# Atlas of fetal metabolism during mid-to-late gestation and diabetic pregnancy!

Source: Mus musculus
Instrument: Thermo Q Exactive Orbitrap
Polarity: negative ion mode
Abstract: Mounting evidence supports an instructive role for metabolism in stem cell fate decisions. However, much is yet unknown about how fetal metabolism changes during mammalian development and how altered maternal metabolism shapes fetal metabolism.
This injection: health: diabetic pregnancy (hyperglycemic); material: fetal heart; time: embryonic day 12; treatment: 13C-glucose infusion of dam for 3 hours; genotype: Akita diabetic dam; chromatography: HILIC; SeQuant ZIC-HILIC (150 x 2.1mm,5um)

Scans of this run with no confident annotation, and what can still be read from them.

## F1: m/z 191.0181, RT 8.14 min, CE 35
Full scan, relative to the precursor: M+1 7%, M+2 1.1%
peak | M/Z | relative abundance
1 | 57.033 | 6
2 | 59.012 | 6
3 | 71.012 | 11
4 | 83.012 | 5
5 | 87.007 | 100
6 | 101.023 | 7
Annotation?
C6H7O7-; most likely C6H8O7 as [M-H]-. No structure assigned. Some main peaks are unassigned, so the spectrum may be mixed.

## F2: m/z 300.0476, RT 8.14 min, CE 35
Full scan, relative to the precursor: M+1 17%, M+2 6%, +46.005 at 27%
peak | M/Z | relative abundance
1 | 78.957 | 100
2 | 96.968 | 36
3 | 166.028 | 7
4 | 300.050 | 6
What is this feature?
C8H15NO9P-; most likely C8H16NO9P as [M-H]-. No structure assigned. Some main peaks are unassigned, so the spectrum may be mixed.

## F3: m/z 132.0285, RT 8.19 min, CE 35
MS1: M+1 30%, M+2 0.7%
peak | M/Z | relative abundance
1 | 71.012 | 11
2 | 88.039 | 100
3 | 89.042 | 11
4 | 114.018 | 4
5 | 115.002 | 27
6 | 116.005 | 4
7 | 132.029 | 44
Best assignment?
Mass differences fit NH3 to 115.002, CO2 to 88.039. No confident formula. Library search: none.

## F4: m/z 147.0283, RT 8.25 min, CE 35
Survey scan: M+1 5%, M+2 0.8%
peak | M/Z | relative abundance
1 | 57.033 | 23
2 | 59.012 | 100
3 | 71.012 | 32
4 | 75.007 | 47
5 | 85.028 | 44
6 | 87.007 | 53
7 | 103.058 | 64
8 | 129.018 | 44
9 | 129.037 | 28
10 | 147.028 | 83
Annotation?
Mass differences fit H2O to 129.018, C2H4O2 to 87.007. No confident formula. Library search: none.

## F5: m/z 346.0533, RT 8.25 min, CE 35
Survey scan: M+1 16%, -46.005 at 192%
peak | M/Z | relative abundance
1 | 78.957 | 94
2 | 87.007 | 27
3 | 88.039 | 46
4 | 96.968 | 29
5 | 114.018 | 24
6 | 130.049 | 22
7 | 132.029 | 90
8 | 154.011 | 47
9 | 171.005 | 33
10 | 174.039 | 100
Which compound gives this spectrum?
The ion is C10H13N5O7P-. Likely class: Purine nucleotides. A better scan would help confirm this.
Peak assignments: 174.039: C4H6N4O4-•

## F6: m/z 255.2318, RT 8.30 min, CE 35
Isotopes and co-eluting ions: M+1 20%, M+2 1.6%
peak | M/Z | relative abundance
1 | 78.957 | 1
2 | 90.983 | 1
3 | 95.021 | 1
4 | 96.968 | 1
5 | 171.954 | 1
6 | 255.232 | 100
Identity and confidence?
Tentative composition C16H31O2-.

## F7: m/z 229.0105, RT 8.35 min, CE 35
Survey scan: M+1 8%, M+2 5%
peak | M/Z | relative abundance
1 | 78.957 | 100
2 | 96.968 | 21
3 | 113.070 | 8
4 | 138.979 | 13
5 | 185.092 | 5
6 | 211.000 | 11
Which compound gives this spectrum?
The ion is C5H10O8P-. A better scan would help confirm this. Some main peaks are unassigned, so the spectrum may be mixed.

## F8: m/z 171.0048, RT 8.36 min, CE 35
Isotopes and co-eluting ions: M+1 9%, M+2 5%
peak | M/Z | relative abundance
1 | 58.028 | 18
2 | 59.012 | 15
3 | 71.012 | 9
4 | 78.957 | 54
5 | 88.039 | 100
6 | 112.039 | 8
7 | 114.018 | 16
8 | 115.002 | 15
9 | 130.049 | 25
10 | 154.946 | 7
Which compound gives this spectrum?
The ion is C3H8O6P-. A better scan would help confirm this. Some main peaks are unassigned, so the spectrum may be mixed.

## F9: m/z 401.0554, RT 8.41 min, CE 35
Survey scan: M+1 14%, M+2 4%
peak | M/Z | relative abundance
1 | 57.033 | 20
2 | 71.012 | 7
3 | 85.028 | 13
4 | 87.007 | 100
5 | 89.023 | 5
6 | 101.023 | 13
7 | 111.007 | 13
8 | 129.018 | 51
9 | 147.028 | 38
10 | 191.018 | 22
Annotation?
Tentative composition C12H17O15-. This ion alone may not settle the call. Some main peaks are unassigned, so the spectrum may be mixed.

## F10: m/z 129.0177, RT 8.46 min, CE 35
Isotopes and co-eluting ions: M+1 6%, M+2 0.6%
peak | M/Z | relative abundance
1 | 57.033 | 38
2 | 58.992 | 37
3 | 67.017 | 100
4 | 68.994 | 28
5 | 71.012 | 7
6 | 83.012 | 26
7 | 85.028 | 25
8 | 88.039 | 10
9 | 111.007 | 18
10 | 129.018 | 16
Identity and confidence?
Mass differences fit H2O to 111.007, CO2 to 85.028, CH2O2 to 83.012. No confident formula. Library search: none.

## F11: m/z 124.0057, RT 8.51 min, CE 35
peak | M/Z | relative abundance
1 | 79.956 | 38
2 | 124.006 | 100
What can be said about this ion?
Reads as inorganic or metal-containing ion. A better scan would help confirm this.

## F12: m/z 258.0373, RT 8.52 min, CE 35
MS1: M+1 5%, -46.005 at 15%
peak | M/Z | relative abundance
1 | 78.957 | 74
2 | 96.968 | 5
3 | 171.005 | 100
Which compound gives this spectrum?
Tentative composition C6H13NO8P-. A better scan would help confirm this.

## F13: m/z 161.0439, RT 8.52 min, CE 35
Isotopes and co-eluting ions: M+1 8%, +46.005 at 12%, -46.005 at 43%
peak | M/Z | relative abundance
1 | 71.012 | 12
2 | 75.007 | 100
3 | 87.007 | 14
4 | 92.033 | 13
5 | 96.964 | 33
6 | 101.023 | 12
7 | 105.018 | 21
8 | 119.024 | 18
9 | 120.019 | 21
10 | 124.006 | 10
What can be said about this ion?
Tentative composition C6H9O5-. Some main peaks are unassigned, so the spectrum may be mixed.

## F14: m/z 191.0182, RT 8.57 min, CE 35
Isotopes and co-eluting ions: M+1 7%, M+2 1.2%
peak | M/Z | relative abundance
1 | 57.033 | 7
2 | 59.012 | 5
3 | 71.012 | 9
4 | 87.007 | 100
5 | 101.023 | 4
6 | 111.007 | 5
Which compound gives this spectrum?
C6H7O7-; most likely C6H8O7 as [M-H]-. No structure assigned. Some main peaks are unassigned, so the spectrum may be mixed.

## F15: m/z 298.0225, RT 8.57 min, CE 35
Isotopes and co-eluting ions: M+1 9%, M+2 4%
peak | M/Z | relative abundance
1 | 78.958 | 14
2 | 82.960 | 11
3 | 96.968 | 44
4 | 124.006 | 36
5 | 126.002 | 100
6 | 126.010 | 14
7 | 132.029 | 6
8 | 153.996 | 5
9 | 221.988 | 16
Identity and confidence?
Reads as inorganic or metal-containing ion. A better scan would help confirm this.

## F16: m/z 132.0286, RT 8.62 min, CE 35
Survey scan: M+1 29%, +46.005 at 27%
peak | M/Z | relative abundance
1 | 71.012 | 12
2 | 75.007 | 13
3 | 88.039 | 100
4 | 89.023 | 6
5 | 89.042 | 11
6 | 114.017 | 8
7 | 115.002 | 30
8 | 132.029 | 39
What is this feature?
Mass differences fit NH3 to 115.002, CO2 to 88.039. No confident formula. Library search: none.

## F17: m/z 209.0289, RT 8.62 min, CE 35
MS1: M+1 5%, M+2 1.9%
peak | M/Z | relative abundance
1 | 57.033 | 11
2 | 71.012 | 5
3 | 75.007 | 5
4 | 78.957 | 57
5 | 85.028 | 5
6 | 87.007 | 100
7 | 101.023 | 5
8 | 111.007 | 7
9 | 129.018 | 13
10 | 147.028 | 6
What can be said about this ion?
Tentative composition C6H9O8-. This ion alone may not settle the call. Some main peaks are unassigned, so the spectrum may be mixed.

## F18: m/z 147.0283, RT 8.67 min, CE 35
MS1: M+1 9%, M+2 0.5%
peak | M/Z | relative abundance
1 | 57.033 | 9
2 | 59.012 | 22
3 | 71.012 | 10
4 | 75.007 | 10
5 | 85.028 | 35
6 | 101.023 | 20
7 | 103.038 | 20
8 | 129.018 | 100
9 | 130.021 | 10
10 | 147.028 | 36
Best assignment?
The ion is C5H7O5-.

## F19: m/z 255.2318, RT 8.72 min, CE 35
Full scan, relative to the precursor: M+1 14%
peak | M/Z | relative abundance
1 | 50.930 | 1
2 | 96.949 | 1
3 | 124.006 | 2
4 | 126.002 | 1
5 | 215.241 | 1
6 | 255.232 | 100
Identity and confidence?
Tentative composition C16H31O2-.

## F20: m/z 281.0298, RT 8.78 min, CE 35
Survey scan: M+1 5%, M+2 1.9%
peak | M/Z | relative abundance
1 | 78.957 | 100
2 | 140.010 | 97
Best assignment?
The ion is C4H15N2O8P2-. This ion alone may not settle the call. Some main peaks are unassigned, so the spectrum may be mixed.

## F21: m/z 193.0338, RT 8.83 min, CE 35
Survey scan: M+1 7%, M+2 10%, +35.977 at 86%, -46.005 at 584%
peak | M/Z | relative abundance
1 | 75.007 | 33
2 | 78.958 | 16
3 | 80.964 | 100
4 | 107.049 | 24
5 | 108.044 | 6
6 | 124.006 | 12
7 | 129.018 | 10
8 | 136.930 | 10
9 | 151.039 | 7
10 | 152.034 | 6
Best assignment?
The ion is C6H9O7-. A better scan would help confirm this. Some main peaks are unassigned, so the spectrum may be mixed.

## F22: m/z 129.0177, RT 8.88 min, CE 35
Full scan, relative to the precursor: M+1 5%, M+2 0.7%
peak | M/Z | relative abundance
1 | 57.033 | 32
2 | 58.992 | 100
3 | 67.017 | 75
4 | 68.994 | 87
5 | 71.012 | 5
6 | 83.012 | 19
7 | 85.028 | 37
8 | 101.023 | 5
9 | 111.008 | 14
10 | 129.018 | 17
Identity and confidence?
Mass differences fit H2O to 111.008, CO2 to 85.028, CH2O2 to 83.012. No confident formula. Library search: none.

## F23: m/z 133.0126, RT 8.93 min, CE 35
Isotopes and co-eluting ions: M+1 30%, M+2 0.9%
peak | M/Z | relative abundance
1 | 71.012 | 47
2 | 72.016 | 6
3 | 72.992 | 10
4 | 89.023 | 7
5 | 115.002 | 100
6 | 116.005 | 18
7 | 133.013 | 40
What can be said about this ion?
Mass differences fit H2O to 115.002, C2H4O2 to 72.992. No confident formula. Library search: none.

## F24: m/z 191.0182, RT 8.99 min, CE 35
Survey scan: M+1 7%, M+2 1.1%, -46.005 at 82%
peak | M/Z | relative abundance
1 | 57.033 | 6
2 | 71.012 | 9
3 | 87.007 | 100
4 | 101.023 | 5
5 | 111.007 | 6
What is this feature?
The ion is C6H7O7-. Some main peaks are unassigned, so the spectrum may be mixed.

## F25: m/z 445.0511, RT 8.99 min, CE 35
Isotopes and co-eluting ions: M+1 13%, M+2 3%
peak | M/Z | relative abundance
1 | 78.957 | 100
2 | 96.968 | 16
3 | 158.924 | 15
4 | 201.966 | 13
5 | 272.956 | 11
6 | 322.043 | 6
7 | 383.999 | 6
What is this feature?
Likely Cdp-ethanolamine, NCCOP(=O)(O)OP(=O)(O)OCC1OC(n2ccc(N)nc2=O)C(O)C1O (C11H20N4O11P2, [M-H]-). Some main peaks are unassigned, so the spectrum may be mixed.

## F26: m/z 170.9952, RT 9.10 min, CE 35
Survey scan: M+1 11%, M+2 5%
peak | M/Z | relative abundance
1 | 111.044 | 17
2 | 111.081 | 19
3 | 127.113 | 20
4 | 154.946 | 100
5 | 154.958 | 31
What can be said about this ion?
Reads as inorganic or metal-containing ion. A better scan would help confirm this.

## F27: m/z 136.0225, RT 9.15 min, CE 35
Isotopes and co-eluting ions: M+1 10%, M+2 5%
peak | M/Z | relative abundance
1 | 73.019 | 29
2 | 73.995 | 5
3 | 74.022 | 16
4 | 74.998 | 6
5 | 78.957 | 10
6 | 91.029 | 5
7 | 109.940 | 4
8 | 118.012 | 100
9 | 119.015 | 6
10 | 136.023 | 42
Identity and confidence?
Mass differences fit H2O to 118.012. No confident formula. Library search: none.

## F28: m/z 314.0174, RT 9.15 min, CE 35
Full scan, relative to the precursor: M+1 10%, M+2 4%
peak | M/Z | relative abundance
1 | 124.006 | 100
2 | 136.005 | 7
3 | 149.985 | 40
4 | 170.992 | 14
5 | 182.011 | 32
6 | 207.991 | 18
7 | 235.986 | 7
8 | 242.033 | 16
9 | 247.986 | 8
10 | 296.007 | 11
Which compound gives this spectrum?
The ion is C8H12NO10S-. A better scan would help confirm this. Some main peaks are unassigned, so the spectrum may be mixed.

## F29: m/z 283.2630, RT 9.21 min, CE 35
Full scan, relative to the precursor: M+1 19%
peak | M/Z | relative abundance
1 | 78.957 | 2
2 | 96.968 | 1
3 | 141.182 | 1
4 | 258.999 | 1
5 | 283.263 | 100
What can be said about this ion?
The ion is C18H35O2-.

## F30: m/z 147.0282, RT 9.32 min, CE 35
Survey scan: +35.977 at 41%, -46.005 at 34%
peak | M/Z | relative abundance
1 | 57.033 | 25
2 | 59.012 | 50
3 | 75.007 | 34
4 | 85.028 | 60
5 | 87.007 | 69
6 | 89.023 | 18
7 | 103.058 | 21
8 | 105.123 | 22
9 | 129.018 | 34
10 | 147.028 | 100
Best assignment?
Mass differences fit H2O to 129.018, C2H4O2 to 87.007. No confident formula. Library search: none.
